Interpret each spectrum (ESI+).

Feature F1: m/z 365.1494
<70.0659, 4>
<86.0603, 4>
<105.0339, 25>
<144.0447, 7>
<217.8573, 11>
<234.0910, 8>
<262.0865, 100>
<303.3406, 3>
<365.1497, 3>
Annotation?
Candidate ion formulas, none certain: C21H21N2O4+ (66% of fragment height); C13H25N4O6S+ (76% of fragment height). If right, neutral C21H20N2O4, [M+H]+. Assuming C21H21N2O4+: peaks explained: 262.0865 C17H12NO2+, 234.0910 C16H12NO+, 144.0447 C9H6NO+, 105.0339 C7H5O+. It comes off at 206 s.

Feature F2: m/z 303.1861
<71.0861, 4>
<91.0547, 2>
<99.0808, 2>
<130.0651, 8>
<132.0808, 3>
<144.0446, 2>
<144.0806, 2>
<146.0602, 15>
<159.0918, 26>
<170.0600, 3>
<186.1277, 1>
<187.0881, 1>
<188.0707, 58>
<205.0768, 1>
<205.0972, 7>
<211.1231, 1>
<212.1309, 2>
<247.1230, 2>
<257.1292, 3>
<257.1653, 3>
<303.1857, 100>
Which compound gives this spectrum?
By mass alone: 159.0918 C10H11N2+, 130.0651 C9H8N+, 71.0861 C5H11+. Often a marker: 159.0918 (tryptophan immonium); isomers are possible. It comes off at 213 s.

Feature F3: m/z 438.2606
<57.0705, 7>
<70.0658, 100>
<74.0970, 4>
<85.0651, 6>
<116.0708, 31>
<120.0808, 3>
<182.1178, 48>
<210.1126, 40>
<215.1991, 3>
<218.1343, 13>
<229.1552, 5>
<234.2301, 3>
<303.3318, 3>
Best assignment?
C22H36N3O6+; most likely C22H35N3O6 as [M+H]+. No structure assigned. It comes off at 208 s.
Assigned peaks: 57.0705 = C4H9+; 70.0658 = C4H8N+; 74.0970 = C4H12N+; 85.0651 = C5H9O+; 116.0708 = C5H10NO2+; 182.1178 = C10H16NO2+; 210.1126 = C11H16NO3+; 229.1552 = C11H21N2O3+

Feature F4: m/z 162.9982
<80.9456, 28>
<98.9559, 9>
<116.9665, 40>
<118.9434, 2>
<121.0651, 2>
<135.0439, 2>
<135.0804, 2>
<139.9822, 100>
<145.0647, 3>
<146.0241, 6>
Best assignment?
Reads as inorganic or metal-containing ion. It comes off at 213 s.

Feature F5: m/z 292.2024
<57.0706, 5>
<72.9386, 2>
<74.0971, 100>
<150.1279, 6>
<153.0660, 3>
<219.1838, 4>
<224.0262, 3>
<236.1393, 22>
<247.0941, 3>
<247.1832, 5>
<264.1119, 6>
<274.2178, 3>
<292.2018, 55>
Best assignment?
Best ion formula, uncertain: C16H26N3O2+. It comes off at 202 s.
Assigned peaks: 57.0706 = C4H9+; 74.0971 = C4H12N+; 150.1279 = C10H16N+ (C6H10N2O2 lost); 236.1393 = C12H18N3O2+ (C4H8 lost); 292.2018 = precursor

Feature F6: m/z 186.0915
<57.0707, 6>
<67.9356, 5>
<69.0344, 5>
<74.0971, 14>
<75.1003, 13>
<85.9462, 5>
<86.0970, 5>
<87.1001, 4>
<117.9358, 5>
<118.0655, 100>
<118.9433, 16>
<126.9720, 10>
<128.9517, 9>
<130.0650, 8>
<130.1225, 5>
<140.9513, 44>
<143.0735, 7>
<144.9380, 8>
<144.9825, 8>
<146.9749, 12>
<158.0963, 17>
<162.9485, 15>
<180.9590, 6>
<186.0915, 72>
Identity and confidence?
Composition C12H12NO+; not identified further. This scan alone may not settle the call. It comes off at 209 s.

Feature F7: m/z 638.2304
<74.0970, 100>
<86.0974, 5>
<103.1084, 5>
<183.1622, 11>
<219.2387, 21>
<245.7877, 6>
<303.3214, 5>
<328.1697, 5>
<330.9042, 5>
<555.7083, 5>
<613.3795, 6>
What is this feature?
By mass alone: 74.0970 C4H12N+. Candidate ion formulas, none certain: C26H40NO17+ (43% of fragment height). It comes off at 194 s.

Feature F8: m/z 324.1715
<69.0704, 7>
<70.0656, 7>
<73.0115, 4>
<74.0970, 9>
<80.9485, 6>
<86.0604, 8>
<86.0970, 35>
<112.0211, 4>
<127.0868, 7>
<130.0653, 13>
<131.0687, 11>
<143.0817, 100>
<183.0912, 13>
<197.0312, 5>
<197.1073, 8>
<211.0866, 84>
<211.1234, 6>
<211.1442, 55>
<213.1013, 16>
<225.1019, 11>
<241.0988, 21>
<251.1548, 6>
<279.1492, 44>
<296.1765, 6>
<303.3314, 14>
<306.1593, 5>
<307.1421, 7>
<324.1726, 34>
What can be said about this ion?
Best ion formula, uncertain: C19H22N3O2+. It comes off at 204 s.
Assigned peaks: 69.0704 = C5H9+; 70.0656 = C4H8N+; 74.0970 = C4H12N+; 86.0604 = C4H8NO+; 86.0970 = C5H12N+; 127.0868 = C6H11N2O+ (C13H11NO lost); 130.0653 = C9H8N+ (C10H14N2O2 lost); 143.0817 = C6H11N2O2+ (C13H11N lost); 183.0912 = C12H11N2+ (C7H11NO2 lost); 197.1073 = C13H13N2+ (C6H9NO2 lost); 211.0866 = C13H11N2O+ (C6H11NO lost); 211.1234 = C14H15N2+ (C5H7NO2 lost); 225.1019 = C14H13N2O+ (C5H9NO lost); 251.1548 = C17H19N2+ (C2H3NO2 lost); 279.1492 = C18H19N2O+ (CH3NO lost); 296.1765 = C18H22N3O+ (CO lost); 324.1726 = precursor

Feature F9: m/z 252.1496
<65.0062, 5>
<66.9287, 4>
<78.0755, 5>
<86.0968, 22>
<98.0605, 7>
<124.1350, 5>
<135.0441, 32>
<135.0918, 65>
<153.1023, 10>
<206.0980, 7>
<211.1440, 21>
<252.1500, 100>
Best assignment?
By mass alone: 86.0968 C5H12N+. Often a marker: 86.0968 (leucine or isoleucine immonium); isomers are possible. It comes off at 202 s.

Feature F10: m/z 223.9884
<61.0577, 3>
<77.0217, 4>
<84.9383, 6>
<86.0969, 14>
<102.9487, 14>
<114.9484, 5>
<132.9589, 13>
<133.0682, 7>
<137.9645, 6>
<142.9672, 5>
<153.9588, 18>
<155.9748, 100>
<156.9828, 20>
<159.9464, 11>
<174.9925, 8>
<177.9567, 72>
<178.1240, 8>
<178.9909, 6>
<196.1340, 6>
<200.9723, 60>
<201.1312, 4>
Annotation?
Reads as inorganic or metal-containing ion. It comes off at 212 s.

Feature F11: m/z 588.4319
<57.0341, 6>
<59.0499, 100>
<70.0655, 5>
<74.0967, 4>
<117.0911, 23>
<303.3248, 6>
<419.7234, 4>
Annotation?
Best ion formula, uncertain: C28H62NO11+. It comes off at 211 s.
Assigned peaks: 57.0341 = C3H5O+; 59.0499 = C3H7O+; 117.0911 = C6H13O2+
Candidates for C28H58O11 [M+NH4]+, with the chance of each: COCC(O)COC(C)COC(C)COC(C)COC(C)COC(C)COC(C)COC(C)COC(C)CO, p=10%; CC(O)COC(C)COC(C)COC(C)COC(C)COC(C)COC(C)COC(C)COC(C)COCO (in silico), p=5%; none of these, p=85%

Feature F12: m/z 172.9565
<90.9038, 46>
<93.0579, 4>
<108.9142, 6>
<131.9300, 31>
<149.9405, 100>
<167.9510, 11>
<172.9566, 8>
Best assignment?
Reads as inorganic or metal-containing ion. It comes off at 203 s.

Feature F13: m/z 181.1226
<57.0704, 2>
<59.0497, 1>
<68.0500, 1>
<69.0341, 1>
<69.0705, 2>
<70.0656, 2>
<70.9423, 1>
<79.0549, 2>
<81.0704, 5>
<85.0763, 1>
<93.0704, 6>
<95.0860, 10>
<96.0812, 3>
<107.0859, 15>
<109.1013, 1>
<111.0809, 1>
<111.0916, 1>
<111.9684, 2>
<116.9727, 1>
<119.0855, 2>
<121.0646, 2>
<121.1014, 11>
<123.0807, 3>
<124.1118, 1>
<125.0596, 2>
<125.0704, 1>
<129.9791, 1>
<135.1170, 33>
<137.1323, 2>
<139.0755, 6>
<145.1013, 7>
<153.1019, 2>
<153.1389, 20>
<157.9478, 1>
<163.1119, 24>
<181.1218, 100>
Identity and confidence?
[M+H]+ of C11H16O2, probably Dihydroactinidiolide, CC1(C)CCCC2(C)OC(=O)C=C12. It comes off at 211 s.
Assigned peaks: 57.0704 = C4H9+ (C7H8O2 lost); 59.0497 = C3H7O+ (C8H10O lost); 69.0341 = C4H5O+ (C7H12O lost); 69.0705 = C5H9+ (C6H8O2 lost); 79.0549 = C6H7+ (C5H10O2 lost); 81.0704 = C6H9+ (C5H8O2 lost); 93.0704 = C7H9+ (C4H8O2 lost); 95.0860 = C7H11+ (C4H6O2 lost); 107.0859 = C8H11+ (C3H6O2 lost); 109.1013 = C8H13+ (C3H4O2 lost); 119.0855 = C9H11+ (C2H6O2 lost); 121.0646 = C8H9O+ (C3H8O lost); 121.1014 = C9H13+ (C2H4O2 lost); 123.0807 = C8H11O+ (C3H6O lost); 125.0596 = C7H9O2+ (C4H8 lost); 135.1170 = C10H15+ (CH2O2 lost); 137.1323 = C10H17+ (CO2 lost); 139.0755 = C8H11O2+ (C3H6 lost); 145.1013 = C11H13+ (2 H2O lost); 163.1119 = C11H15O+ (H2O lost); 181.1218 = precursor
Candidates for C11H16O2 [M+H]+, with the chance of each: Dihydroactinidiolide, CC1(C)CCCC2(C)OC(=O)C=C12, p=81%; none of these, p=19%

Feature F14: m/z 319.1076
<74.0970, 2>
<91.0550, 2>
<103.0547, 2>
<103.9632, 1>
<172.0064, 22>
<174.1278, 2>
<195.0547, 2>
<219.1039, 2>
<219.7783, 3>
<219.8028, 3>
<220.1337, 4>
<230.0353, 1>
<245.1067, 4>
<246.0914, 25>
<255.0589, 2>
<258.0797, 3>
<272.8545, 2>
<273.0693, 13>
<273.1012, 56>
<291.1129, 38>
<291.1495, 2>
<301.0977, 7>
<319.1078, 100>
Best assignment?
C19H15N2O3+; most likely C19H14N2O3 as [M+H]+. No structure assigned. It comes off at 199 s.

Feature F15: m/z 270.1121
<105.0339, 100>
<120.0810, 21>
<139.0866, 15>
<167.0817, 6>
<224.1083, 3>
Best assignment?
[M+H]+ of C16H15NO3, probably N-Benzoyl-l-phenylalanine, O=C(NC(Cc1ccccc1)C(=O)O)c1ccccc1. It comes off at 195 s.
Assigned peaks: 105.0339 = C7H5O+ benzoyl; 120.0810 = C8H10N+ phenylalanine immonium
Candidates for C16H15NO3 [M+H]+, with the chance of each: N-Benzoyl-l-phenylalanine, O=C(NC(Cc1ccccc1)C(=O)O)c1ccccc1, p=87%; none of these, p=13%

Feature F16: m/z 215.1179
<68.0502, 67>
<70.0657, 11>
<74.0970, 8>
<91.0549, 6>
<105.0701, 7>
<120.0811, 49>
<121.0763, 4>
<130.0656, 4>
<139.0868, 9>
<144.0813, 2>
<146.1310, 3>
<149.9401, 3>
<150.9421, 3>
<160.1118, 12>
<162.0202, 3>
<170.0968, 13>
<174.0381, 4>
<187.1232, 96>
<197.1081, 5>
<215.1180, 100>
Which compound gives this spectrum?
Best ion formula, uncertain: C13H15N2O+. It comes off at 211 s.
Assigned peaks: 68.0502 = C4H6N+ (C9H9NO lost); 70.0657 = C4H8N+ (C9H7NO lost); 91.0549 = C7H7+ (C6H8N2O lost); 105.0701 = C8H9+ (C5H6N2O lost); 120.0811 = C8H10N+ (C5H5NO lost); 139.0868 = C7H11N2O+ (C6H4 lost); 160.1118 = C11H14N+ (C2HNO lost); 170.0968 = C12H12N+ (CH3NO lost); 187.1232 = C12H15N2+ (CO lost); 197.1081 = C13H13N2+ (H2O lost); 215.1180 = precursor

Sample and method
Species: Bacillus subtilis
This injection: treatment: asulam
Study: ChemProp2-Xenobiotic Metabolism
